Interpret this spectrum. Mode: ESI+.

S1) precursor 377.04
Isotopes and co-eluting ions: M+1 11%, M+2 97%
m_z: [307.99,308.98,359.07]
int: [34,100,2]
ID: Likely inorganic or metal-containing ion. A better scan would help confirm this. Elutes at 801 s. CE 35.

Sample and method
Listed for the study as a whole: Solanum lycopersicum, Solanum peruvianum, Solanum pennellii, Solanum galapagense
MS platform: LTQ-FT (Thermo Fisher Scientific)
This injection: cultivar: LA0716; organism: Solanum pennellii; tissue: fruit
Project: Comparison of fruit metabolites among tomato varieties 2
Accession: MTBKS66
